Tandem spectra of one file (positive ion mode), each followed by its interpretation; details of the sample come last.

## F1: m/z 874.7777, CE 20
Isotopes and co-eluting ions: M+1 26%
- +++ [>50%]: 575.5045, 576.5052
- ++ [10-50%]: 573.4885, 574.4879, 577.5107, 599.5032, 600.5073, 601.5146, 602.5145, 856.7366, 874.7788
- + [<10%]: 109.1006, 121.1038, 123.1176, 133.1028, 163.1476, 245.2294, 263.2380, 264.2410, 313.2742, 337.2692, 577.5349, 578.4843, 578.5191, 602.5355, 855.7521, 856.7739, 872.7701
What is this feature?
Best ion formula, uncertain: C55H102NO6+. Likely class: Glycerolipids. The selected precursor is its M+2 isotope peak. It comes off at 496 s.

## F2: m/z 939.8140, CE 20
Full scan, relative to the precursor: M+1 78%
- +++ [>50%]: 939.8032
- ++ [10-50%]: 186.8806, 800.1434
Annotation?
The ion is C59H107N2O6+. This ion alone may not settle the call. It comes off at 499 s.

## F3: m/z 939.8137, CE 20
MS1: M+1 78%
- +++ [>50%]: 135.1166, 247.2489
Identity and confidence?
Best ion formula, uncertain: C59H107N2O6+. This ion alone may not settle the call. It comes off at 498 s.

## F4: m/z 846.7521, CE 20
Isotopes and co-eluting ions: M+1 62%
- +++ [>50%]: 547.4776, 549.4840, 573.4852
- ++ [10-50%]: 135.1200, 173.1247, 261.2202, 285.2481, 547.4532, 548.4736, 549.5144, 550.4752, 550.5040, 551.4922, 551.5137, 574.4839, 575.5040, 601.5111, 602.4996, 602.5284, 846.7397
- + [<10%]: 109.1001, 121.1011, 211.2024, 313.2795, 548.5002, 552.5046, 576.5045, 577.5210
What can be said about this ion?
The ion is C53H100NO6+. It comes off at 491 s.

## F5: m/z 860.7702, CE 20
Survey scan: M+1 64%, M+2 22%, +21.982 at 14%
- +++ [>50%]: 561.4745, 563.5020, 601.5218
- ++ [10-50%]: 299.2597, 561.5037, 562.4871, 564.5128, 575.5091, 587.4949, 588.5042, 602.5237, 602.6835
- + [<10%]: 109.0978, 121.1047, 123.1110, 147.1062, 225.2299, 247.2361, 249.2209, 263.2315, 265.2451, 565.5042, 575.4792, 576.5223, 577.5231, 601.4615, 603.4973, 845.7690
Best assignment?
Best ion formula, uncertain: C54H102NO6+. It comes off at 501 s.

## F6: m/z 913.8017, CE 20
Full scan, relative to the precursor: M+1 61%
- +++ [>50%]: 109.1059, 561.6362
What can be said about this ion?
Best ion formula, uncertain: C57H105N2O6+. This ion alone may not settle the call. It comes off at 498 s.

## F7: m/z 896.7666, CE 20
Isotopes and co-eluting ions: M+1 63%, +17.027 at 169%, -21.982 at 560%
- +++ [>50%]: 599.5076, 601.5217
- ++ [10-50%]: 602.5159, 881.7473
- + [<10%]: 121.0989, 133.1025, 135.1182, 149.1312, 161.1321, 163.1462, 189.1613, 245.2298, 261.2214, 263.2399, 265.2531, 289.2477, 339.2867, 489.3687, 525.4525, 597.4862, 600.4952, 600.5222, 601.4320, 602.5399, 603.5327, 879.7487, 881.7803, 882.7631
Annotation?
Ion C57H102NO6+, likely [M+NH4]+ of C57H98O6; structure open. Likely class: Glycerolipids. It comes off at 492 s.

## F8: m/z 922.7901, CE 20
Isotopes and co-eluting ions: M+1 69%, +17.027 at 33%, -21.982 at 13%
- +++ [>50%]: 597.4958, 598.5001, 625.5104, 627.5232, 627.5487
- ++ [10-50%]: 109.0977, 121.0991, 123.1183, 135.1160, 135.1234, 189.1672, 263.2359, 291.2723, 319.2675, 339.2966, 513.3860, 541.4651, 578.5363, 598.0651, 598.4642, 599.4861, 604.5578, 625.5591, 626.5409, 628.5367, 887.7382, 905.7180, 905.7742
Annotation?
Losses from the precursor: NH3 to 905.7742. The ion is C59H104NO6+. Likely class: Glycerolipids. This scan alone may not settle the call. It comes off at 487 s.

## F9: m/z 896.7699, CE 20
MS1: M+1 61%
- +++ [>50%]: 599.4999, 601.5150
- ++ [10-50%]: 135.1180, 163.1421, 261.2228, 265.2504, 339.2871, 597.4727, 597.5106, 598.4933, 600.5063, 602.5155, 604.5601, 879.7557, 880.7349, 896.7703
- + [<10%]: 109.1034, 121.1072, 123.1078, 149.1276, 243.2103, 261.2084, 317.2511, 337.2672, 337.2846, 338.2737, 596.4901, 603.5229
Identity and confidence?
Losses from the precursor: NH3 to 879.7557. The ion is C57H102NO6+. Likely class: Glycerolipids. It comes off at 489 s.

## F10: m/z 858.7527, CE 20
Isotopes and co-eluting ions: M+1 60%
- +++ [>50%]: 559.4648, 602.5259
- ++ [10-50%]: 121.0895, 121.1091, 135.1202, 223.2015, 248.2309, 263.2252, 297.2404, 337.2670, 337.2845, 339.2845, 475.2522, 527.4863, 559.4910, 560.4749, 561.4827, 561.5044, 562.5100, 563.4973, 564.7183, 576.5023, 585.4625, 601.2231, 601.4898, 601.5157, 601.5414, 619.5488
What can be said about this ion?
Best ion formula, uncertain: C54H100NO6+. Likely class: Glycerolipids. It comes off at 490 s.

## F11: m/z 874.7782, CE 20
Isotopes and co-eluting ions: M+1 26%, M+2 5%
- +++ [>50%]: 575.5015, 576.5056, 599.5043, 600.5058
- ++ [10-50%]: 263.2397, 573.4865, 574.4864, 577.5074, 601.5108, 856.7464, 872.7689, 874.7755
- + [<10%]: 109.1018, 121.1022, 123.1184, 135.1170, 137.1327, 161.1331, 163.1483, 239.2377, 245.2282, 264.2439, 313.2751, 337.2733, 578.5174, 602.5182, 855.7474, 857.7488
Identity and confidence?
Best ion formula, uncertain: C55H102NO6+. The selected precursor is its M+2 isotope peak. It comes off at 495 s.

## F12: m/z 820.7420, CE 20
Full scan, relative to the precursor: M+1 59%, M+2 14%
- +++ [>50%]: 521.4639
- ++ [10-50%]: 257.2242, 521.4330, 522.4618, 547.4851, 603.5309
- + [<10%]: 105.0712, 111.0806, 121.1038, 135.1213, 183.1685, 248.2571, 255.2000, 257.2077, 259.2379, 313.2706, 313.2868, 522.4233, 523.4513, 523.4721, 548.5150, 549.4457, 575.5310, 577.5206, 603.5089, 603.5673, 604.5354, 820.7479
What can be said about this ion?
Best ion formula, uncertain: C51H98NO6+. Likely class: Glycerolipids. It comes off at 489 s.

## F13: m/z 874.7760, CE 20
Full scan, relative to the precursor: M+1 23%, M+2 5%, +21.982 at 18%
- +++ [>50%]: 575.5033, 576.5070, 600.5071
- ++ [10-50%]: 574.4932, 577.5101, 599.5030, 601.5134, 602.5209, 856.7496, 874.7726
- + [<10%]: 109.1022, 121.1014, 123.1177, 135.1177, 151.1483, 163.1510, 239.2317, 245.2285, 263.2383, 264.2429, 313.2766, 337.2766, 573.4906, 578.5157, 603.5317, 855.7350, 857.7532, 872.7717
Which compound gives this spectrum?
Best ion formula, uncertain: C55H102NO6+. The selected precursor is its M+2 isotope peak. It comes off at 490 s.

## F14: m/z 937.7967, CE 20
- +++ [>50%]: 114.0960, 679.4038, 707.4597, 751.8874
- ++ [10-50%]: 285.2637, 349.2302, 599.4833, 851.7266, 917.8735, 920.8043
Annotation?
Best ion formula, uncertain: C59H105N2O6+. This ion alone may not settle the call. Some main peaks are unassigned, so the spectrum may be mixed. It comes off at 487 s.

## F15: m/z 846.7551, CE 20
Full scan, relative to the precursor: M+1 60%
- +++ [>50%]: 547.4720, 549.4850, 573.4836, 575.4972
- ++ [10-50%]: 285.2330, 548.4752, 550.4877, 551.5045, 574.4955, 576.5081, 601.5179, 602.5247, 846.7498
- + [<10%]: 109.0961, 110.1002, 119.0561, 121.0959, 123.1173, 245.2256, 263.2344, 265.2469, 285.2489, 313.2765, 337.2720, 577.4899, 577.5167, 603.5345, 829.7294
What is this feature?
The ion is C53H100NO6+. Likely class: Glycerolipids. It comes off at 489 s.

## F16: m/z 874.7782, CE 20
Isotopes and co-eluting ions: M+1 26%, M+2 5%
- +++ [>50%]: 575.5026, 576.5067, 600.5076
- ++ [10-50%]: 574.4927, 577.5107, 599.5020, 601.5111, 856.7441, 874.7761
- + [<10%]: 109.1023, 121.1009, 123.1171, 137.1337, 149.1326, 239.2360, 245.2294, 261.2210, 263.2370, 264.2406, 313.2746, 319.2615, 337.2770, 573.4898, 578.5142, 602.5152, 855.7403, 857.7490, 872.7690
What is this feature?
Best ion formula, uncertain: C55H102NO6+. The selected precursor is its M+2 isotope peak. It comes off at 494 s.

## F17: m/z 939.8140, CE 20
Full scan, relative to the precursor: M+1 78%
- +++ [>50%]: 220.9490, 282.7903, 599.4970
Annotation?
The ion is C59H107N2O6+. This ion alone may not settle the call. It comes off at 499 s.

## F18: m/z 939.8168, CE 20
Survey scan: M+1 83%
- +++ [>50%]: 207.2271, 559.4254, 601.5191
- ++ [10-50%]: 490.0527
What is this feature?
Best ion formula, uncertain: C59H107N2O6+. This ion alone may not settle the call. It comes off at 495 s.

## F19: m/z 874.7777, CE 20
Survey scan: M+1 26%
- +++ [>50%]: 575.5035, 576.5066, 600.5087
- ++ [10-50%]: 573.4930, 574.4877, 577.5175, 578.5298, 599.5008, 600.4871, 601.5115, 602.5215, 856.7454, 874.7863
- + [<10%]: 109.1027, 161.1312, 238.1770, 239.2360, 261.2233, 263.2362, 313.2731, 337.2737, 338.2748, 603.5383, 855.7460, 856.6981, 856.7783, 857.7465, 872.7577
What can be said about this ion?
Best ion formula, uncertain: C55H102NO6+. Likely class: Glycerolipids. The selected precursor is its M+2 isotope peak. It comes off at 497 s.

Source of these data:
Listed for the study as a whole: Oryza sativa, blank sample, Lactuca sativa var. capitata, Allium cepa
Instrument: Waters Xevo G2 Q-Tof
Sample metadata: tissue: flower bud, flower; organism: Glehnia littoralis
Dataset: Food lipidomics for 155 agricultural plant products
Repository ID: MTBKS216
